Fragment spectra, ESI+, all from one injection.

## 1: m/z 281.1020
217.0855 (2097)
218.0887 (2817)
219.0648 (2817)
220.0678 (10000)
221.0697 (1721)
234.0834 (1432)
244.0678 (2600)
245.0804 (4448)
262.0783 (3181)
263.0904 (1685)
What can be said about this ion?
Ion formula probably C14H17O6+. Much of the strong signal is not assigned to this ion. It comes off at 3.6 min.

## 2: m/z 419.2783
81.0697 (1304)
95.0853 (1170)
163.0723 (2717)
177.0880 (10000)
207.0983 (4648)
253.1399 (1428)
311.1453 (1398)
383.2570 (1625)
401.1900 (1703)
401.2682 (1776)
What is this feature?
Ion formula probably C25H39O5+. Much of the strong signal is not assigned to this ion. It comes off at 3.6 min.

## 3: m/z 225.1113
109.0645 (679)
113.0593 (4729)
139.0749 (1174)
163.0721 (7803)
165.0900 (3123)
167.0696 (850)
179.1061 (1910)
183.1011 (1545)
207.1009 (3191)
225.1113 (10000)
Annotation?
Composition C12H17O4+; not identified further. Confidence 0.99. It comes off at 3.6 min.
Assigned peaks: 225.1113: precursor | 207.1009: C12H15O3+ (H2O lost) | 183.1011: C10H15O3+ (C2H2O lost) | 179.1061: C11H15O2+ (CH2O2 lost) | 167.0696: C9H11O3+ (C3H6O lost) | 165.0900: C10H13O2+ (C2H4O2 lost) | 139.0749: C8H11O2+ (C4H6O2 lost) | 113.0593: C6H9O2+ | 109.0645: C7H9O+

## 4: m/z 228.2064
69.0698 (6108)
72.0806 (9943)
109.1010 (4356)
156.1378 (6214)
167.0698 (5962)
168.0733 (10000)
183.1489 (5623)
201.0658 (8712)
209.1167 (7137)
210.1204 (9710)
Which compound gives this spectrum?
Composition C12H26N3O+; not identified further. This scan alone may not settle the call. It comes off at 3.6 min.

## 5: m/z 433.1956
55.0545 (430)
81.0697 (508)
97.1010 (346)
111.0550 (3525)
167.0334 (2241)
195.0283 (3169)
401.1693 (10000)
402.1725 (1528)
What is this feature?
C22H29N2O7+; most likely C22H28N2O7 as [M+H]+. No structure assigned. Confidence 0.86. It comes off at 3.6 min.
Assigned peaks: 401.1693: C21H25N2O6+ (CH4O lost) | 195.0283: C9H7O5+ | 167.0334: C8H7O4+ | 111.0550: C5H7N2O+ | 81.0697: C6H9+ | 55.0545: C4H7+

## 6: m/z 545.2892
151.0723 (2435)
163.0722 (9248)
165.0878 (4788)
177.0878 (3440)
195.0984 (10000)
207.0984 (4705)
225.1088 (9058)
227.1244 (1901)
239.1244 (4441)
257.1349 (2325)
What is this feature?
Formula candidates: C29H46NaO6S+ (score 0.15, explains 95%). It comes off at 3.7 min.

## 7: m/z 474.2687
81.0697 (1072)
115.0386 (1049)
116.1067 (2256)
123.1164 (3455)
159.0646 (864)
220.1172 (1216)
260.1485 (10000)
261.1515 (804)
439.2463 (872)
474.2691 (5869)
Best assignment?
C23H40NO9+; most likely C23H39NO9 as [M+H]+. No structure assigned. This scan alone may not settle the call. Confidence 0.86. It comes off at 3.7 min.
Candidates for C23H39NO9 [M+H]+, with the chance of each: COC(=O)CCC(=O)OCCOCCN1C(C)(C)CC(OC(=O)CCC(=O)OC)CC1(C)C (in silico) 0.18 | other 0.82
Assigned peaks: 474.2691: precursor | 260.1485: C12H22NO5+ | 220.1172: C9H18NO5+ | 159.0646: C7H11O4+ | 123.1164: C9H15+ | 116.1067: C6H14NO+ | 115.0386: C5H7O3+ | 81.0697: C6H9+

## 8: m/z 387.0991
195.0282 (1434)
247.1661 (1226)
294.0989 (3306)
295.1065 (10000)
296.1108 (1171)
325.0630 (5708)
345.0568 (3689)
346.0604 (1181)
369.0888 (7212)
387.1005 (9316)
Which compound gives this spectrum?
Formula candidates: C19H19N2O5S+ (score 0.58, explains 66%). Top candidate: [M+H]+ of C19H18N2O5S. If C19H19N2O5S+: peaks explained: 369.0888 C19H17N2O4S+, 325.0630 C17H13N2O3S+, 295.1065 C17H15N2O3+, 195.0282 C9H7O5+. Precursor loses H2O to 369.0888. It comes off at 3.7 min.

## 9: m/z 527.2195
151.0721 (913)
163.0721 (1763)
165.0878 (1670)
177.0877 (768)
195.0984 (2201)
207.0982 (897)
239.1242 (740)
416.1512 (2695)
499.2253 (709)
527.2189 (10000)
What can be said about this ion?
Formula candidates: C22H36N2NaO11+ (score 0.14, explains 94%). Precursor loses CO to 499.2253. It comes off at 3.7 min.

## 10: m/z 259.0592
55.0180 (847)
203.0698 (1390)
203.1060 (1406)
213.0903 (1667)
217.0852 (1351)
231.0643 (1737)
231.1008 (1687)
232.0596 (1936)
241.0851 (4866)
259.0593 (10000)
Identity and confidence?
Ion formula probably C14H11O5+. It comes off at 3.7 min.

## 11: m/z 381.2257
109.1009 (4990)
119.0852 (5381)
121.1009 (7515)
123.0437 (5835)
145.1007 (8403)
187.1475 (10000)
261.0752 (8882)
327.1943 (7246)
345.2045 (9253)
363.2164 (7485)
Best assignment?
C21H33O6+; most likely C21H32O6 as [M+H]+. No structure assigned. Confidence 0.85. It comes off at 3.7 min.
Assigned peaks: 363.2164: C21H31O5+ (H2O lost) | 345.2045: C21H29O4+ (2 H2O lost) | 327.1943: C21H27O3+ (3 H2O lost) | 187.1475: C14H19+ | 145.1007: C11H13+ | 123.0437: C7H7O2+ | 121.1009: C9H13+ | 119.0852: C9H11+ | 109.1009: C8H13+

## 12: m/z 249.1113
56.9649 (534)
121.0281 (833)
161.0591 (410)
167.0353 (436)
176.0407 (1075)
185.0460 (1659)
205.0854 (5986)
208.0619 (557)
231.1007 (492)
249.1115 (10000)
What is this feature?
C14H17O4+; most likely C14H16O4 as [M+H]+. No structure assigned. This scan alone may not settle the call. Confidence 0.81. It comes off at 3.7 min.
Assigned peaks: 249.1115: precursor | 231.1007: C14H15O3+ (H2O lost) | 205.0854: C12H13O3+ (C2H4O lost) | 161.0591: C10H9O2+ (C4H8O2 lost) | 121.0281: C7H5O2+

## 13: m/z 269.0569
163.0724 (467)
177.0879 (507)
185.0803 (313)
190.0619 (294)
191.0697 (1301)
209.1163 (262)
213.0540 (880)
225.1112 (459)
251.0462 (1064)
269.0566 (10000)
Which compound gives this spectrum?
Precursor loses H2O to 251.0462. It comes off at 3.7 min.

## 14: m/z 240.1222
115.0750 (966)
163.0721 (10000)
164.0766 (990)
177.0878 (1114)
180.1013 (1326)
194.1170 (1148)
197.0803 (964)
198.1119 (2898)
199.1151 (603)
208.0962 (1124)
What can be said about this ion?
C12H18NO4+; most likely C12H17NO4 as [M+H]+. No structure assigned. Much of the strong signal is not assigned to this ion. It comes off at 3.7 min.

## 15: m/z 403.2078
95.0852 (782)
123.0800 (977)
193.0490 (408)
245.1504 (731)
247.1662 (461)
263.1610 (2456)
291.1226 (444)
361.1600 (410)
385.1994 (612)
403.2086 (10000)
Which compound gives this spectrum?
C21H32NaO6+; most likely C21H32O6 as [M+Na]+. No structure assigned. This scan alone may not settle the call. Confidence 0.82. It comes off at 3.8 min.
Assigned peaks: 403.2086: precursor | 361.1600: C18H26NaO6+ (C3H6 lost) | 291.1226: C16H19O5+ | 263.1610: C14H24NaO3+ | 247.1662: C14H24NaO2+ | 245.1504: C14H22NaO2+ | 193.0490: C10H9O4+ | 123.0800: C8H11O+ | 95.0852: C7H11+

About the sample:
Species: Alternaria
Acquired on: Q Exactive
Study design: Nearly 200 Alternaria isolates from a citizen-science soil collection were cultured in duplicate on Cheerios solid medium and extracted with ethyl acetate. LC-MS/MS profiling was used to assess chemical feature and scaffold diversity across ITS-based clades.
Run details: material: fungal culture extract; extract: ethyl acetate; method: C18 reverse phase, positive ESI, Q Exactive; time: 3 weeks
Project: Chemical and Genetic Fungal Diversity
